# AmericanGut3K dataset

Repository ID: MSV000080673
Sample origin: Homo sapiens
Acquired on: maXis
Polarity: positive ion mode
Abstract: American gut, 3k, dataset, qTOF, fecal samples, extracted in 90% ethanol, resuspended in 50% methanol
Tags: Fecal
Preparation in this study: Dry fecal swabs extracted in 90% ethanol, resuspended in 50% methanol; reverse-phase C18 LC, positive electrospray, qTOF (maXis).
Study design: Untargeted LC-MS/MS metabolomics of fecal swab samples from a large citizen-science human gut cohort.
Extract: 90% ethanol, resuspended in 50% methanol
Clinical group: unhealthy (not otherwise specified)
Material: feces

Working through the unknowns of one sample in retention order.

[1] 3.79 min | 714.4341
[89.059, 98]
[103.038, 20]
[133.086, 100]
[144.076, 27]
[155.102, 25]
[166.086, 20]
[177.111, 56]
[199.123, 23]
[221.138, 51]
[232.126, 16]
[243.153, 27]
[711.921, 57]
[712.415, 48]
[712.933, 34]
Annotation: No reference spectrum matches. No formula scored well. By mass alone: 144.076 C5H10N3O2+, 133.086 C6H13O3+, 103.038 C4H7O3+, 89.059 C4H9O2+.

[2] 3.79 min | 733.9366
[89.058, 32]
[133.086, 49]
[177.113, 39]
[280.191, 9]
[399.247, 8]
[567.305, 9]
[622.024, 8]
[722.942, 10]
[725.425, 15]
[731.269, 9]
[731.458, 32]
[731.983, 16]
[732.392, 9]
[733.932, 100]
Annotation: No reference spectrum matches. No formula scored well. By mass alone: 133.086 C6H13O3+.

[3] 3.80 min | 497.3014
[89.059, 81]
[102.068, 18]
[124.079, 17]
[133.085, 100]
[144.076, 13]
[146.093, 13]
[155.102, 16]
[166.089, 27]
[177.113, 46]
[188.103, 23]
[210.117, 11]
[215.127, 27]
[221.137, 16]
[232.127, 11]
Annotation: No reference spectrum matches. No formula scored well. By mass alone: 89.059 C4H9O2+.

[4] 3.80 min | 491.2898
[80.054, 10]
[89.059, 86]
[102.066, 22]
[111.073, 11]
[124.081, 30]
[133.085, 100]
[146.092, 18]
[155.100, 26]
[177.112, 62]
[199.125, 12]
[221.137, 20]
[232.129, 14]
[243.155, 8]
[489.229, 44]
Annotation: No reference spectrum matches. No formula scored well. By mass alone: 89.059 C4H9O2+.

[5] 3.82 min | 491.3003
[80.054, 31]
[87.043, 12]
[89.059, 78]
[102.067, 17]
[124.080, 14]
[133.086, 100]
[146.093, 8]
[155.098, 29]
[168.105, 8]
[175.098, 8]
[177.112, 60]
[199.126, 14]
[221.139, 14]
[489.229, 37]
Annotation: Best ion formula, uncertain: C28H43O7+. This scan alone may not settle the call. (p = 0.77).
Peak assignments: m/z 87.043 C4H7O2+

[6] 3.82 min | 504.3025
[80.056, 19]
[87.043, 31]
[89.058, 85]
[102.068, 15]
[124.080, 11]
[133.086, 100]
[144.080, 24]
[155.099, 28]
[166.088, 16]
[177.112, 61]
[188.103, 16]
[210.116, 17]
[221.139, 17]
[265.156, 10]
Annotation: The ion is C21H46NO12+. This scan alone may not settle the call. (p = 0.91).
Peak assignments: m/z 87.043 C4H7O2+; m/z 133.086 C6H13O3+; m/z 144.080 C10H10N+; m/z 177.112 C8H17O4+; m/z 221.139 C10H21O5+; m/z 265.156 C19H21O+

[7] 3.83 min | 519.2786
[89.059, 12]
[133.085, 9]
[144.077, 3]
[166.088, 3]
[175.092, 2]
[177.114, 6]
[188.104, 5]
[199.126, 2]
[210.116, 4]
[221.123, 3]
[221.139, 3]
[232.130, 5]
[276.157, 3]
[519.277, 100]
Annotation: Likely formula C25H42O11 ([M+H]+, ion C25H43O11+). This scan alone may not settle the call. (p = 0.71).
Peak assignments: m/z 89.059 C4H9O2+; m/z 133.085 C6H13O3+; m/z 221.139 C10H21O5+; m/z 519.277 C25H43O11+ precursor
Candidates for C25H42O11 [M+H]+, with the chance of each: O=Cc1ccc(OCCOCCOCCOCCOCCOCCOCCOCCOCCO)cc1 0.17; none of these 0.83

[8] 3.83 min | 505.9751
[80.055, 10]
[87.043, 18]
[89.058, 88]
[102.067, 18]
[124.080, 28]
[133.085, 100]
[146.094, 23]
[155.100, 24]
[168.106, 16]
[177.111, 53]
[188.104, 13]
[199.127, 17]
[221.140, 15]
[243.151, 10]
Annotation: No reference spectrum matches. No formula scored well. By mass alone: 89.058 C4H9O2+, 87.043 C4H7O2+.

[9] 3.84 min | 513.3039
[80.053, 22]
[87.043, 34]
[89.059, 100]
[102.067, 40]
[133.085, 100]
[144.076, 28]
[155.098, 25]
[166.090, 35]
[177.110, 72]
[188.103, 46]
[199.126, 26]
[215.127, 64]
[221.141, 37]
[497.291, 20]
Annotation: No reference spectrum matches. No formula scored well. By mass alone: 89.059 C4H9O2+, 87.043 C4H7O2+.

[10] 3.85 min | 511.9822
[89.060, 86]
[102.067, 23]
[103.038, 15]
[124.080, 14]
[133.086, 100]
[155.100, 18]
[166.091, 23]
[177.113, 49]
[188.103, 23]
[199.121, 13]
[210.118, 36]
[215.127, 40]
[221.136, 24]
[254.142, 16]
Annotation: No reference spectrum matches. No formula scored well. By mass alone: 133.086 C6H13O3+, 103.038 C4H7O3+, 89.060 C4H9O2+.

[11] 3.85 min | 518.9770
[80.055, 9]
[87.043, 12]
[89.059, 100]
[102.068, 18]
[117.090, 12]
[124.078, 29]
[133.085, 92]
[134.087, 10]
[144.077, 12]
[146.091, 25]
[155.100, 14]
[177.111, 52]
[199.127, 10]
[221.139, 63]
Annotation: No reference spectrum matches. No formula scored well. By mass alone: 146.091 C5H12N3O2+, 89.059 C4H9O2+.

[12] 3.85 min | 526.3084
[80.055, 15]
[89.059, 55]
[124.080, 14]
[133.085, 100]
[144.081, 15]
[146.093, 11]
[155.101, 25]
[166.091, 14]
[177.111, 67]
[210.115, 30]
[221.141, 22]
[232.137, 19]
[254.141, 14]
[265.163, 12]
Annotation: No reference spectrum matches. No formula scored well. By mass alone: 144.081 C10H10N+, 89.059 C4H9O2+.

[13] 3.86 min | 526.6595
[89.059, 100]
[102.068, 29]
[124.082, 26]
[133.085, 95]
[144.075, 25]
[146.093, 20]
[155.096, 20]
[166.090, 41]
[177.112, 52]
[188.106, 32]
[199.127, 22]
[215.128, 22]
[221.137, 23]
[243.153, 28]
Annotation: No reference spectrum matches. No formula scored well. By mass alone: 89.059 C4H9O2+.

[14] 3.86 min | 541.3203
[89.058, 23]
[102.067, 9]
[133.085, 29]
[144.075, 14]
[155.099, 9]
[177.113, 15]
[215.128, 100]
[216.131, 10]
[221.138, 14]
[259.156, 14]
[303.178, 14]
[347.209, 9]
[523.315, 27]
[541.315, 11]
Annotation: Best ion formula, uncertain: C25H49O12+. (p = 0.71).
Peak assignments: m/z 133.085 C6H13O3+; m/z 177.113 C8H17O4+; m/z 215.128 C11H19O4+; m/z 221.138 C10H21O5+; m/z 303.178 C15H27O6+; m/z 541.315 C25H49O12+ precursor
Candidates for C25H48O12 [M+H]+, with the chance of each: O=C(O)CCCCCCCC(=O)OCCOCCOCCOCCOCCOCCOCCOCCO (in silico) 0.17; none of these 0.83

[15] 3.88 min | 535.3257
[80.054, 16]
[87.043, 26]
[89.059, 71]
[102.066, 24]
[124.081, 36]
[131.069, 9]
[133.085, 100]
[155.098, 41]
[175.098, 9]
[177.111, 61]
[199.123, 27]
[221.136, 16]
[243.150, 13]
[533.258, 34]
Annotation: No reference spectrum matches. No formula scored well. By mass alone: 89.059 C4H9O2+, 87.043 C4H7O2+.

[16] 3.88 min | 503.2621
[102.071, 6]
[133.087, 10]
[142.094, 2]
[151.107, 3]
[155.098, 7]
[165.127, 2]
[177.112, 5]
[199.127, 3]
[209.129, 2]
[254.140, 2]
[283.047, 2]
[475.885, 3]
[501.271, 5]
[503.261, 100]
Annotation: Best ion formula, uncertain: C26H40NaO8+. This scan alone may not settle the call.

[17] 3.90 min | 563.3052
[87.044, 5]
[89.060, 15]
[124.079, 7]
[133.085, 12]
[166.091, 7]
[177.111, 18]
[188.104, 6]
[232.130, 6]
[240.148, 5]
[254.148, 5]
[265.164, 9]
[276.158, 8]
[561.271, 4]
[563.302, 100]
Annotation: Best ion formula, uncertain: C27H47O12+. This scan alone may not settle the call. (p = 0.80).
Peak assignments: m/z 87.044 C4H7O2+; m/z 89.060 C4H9O2+; m/z 133.085 C6H13O3+; m/z 177.111 C8H17O4+; m/z 265.164 C12H25O6+; m/z 563.302 C27H47O12+ precursor
Candidates for C27H46O12 [M+H]+, with the chance of each: O=Cc1ccc(OCCOCCOCCOCCOCCOCCOCCOCCOCCOCCO)cc1 0.06; COC(=O)Cc1ccc(OCCOCCOCCOCCOCCOCCOCCOCCOCCO)cc1 0.04; none of these 0.90

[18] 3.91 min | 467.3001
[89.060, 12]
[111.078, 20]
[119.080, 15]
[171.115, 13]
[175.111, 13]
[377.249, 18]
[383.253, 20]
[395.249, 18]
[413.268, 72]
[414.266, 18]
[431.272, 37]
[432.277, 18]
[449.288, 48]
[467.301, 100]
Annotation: Best ion formula, uncertain: C26H43O7+.

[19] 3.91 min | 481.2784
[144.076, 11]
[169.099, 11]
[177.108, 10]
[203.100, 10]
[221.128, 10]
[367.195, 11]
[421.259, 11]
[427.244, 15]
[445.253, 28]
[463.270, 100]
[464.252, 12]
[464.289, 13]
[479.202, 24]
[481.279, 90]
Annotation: Best ion formula, uncertain: C26H41O8+. This scan alone may not settle the call.

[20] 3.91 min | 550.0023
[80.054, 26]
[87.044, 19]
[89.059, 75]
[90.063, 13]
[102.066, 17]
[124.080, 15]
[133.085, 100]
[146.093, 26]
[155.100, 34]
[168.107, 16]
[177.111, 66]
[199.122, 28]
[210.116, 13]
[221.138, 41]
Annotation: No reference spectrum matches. No formula scored well. By mass alone: 89.059 C4H9O2+, 87.044 C4H7O2+.

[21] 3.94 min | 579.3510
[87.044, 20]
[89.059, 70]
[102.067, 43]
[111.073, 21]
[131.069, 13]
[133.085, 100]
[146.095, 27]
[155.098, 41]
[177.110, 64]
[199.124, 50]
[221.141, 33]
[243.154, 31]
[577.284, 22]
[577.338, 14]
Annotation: Best ion formula, uncertain: C32H51O9+. This scan alone may not settle the call.

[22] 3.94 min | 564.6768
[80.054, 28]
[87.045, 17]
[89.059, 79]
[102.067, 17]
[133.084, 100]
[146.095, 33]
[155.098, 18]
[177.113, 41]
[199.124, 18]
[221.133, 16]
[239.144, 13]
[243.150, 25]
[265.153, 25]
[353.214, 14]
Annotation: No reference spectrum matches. No formula scored well. By mass alone: 89.059 C4H9O2+, 87.045 C4H7O2+.

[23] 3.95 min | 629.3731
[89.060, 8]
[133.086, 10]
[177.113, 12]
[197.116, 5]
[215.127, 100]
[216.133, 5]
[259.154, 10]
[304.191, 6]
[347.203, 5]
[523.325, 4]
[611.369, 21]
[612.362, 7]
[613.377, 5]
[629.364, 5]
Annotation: Likely formula C29H56O14 ([M+H]+, ion C29H57O14+). This scan alone may not settle the call. (p = 0.71).
Peak assignments: m/z 89.060 C4H9O2+; m/z 133.086 C6H13O3+; m/z 197.116 C11H17O3+; m/z 215.127 C11H19O4+; m/z 259.154 C13H23O5+; m/z 347.203 C17H31O7+
Candidates for C29H56O14 [M+H]+, with the chance of each: C#CCOCCOCCOCCOCCOCCOCCOCCOCCOCCOCCOCCOCCOCCO 0.35; none of these 0.65

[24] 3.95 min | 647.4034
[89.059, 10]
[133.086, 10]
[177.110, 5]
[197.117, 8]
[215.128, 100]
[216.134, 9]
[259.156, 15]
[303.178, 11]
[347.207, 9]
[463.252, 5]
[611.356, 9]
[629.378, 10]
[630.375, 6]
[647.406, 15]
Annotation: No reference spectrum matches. Formula candidates: C34H55N4O8+, score 0.09. By mass alone: 89.059 C4H9O2+.

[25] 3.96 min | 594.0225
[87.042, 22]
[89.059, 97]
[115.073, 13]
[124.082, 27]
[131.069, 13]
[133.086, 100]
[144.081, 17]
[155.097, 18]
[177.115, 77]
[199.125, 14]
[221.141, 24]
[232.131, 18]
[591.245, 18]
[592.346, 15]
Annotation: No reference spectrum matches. No formula scored well. By mass alone: 144.081 C10H10N+, 133.086 C6H13O3+, 89.059 C4H9O2+.

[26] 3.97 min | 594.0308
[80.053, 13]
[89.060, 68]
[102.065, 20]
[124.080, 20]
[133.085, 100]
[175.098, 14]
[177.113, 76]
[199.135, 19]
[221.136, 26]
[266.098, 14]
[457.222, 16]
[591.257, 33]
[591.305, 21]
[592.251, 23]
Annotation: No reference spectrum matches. No formula scored well. By mass alone: 102.065 C3H8N3O+, 89.060 C4H9O2+.

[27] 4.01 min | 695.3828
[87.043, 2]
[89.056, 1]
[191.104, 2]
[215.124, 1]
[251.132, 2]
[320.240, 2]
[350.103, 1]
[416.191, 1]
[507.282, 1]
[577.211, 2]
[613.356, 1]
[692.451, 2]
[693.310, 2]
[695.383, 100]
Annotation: The ion is C31H60NaO15+. Another ion of the same compound would help confirm this.

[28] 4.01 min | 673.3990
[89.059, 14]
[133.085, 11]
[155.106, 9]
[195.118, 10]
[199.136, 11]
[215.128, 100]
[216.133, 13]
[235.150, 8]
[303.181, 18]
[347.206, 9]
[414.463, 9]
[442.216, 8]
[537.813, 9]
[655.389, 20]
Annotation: Best ion formula, uncertain: C31H61O15+. This scan alone may not settle the call. (p = 0.81).
Peak assignments: m/z 89.059 C4H9O2+; m/z 133.085 C6H13O3+; m/z 155.106 C9H15O2+; m/z 195.118 C15H15+; m/z 215.128 C11H19O4+; m/z 303.181 C15H27O6+; m/z 347.206 C17H31O7+; m/z 655.389 C31H59O14+ loss of H2O
Candidates for C31H60O15 [M+H]+, with the chance of each: C#CCOCCOCCOCCOCCOCCOCCOCCOCCOCCOCCOCCOCCOCCOCCO 0.10; none of these 0.90

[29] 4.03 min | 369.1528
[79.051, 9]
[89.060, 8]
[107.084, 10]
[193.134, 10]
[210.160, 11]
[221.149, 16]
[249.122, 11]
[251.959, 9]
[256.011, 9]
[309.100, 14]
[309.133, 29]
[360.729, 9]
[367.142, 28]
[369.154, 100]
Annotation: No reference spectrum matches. No formula scored well. By mass alone: 89.060 C4H9O2+.
